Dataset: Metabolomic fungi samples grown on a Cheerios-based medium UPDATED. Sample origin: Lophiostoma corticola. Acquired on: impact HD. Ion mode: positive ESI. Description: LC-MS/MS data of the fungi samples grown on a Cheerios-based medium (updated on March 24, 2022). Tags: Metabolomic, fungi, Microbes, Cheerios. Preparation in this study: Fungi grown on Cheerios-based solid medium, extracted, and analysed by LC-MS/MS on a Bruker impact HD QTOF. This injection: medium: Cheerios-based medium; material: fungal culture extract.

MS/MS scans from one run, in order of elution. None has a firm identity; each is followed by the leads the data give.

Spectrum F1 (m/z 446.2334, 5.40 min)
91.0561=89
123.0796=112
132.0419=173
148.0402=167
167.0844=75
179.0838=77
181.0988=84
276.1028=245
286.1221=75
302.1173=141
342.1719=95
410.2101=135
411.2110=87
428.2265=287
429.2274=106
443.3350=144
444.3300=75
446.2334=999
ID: No confident formula. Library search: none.

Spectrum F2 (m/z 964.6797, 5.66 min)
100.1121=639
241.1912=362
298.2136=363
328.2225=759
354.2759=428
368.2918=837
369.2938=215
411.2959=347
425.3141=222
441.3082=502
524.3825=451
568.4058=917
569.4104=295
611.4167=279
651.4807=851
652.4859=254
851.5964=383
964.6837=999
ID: Low-mass fragments fit 100.1121 C6H14N+. No confident formula. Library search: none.

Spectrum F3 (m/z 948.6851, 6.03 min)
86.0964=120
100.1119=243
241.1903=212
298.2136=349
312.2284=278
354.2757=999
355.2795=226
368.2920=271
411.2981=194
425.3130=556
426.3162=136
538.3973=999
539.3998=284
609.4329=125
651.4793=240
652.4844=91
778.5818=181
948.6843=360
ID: Low-mass fragments fit 100.1119 C6H14N+, 86.0964 C5H12N+. No confident formula. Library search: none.

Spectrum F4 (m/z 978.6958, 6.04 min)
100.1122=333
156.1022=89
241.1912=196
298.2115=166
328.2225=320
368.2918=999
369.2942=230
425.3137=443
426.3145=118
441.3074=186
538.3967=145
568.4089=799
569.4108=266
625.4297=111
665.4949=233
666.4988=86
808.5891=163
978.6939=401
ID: Low-mass fragments fit 156.1022 C8H14NO2+, 100.1122 C6H14N+. No confident formula. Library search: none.

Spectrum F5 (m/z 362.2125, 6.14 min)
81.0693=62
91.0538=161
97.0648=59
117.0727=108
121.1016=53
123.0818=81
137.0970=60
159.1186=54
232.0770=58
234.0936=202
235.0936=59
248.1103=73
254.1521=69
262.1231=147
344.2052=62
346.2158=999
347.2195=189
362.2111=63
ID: Tentative composition C24H28NO2+. A better scan would help confirm this.

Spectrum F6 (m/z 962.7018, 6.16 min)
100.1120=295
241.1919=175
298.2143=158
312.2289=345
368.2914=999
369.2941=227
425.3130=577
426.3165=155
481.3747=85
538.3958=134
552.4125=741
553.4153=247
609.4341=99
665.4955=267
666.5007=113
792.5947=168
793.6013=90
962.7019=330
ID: Low-mass fragments fit 100.1120 C6H14N+. No confident formula. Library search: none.

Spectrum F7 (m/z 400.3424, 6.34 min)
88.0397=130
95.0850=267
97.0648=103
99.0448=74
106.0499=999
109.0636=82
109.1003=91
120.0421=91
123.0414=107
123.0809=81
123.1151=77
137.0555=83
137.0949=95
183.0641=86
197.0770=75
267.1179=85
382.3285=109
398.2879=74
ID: Ion formula C23H46NO4+; adduct and structure open. A better scan would help confirm this.
Assigned peaks: 88.0397 C3H6NO2+ | 95.0850 C7H11+ | 97.0648 C6H9O+ | 99.0448 C5H7O2+ | 106.0499 C3H8NO3+ | 109.1003 C8H13+

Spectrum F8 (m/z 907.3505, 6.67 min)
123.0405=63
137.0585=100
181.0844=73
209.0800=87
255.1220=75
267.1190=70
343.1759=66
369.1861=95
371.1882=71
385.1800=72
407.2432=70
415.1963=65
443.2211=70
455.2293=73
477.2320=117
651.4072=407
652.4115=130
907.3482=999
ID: No confident formula. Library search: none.

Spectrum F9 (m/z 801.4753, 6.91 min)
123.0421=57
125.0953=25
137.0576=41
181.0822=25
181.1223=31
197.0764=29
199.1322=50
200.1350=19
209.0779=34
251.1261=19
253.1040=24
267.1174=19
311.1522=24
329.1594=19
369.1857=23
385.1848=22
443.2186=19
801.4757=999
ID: C43H70NaO12+; most likely C43H70O12 as [M+Na]+. No structure assigned. Another ion of the same compound would help confirm this.
Assigned peaks: 125.0953 C8H13O+ | 181.1223 C11H17O2+ | 199.1322 C11H19O3+ | 209.0779 C9H14NaO4+ | 251.1261 C12H20NaO4+ | 253.1040 C11H18NaO5+ | 267.1174 C21H15+ | 329.1594 C16H25O7+ | 369.1857 C26H25O2+ | 801.4757 C43H70NaO12+ (precursor)
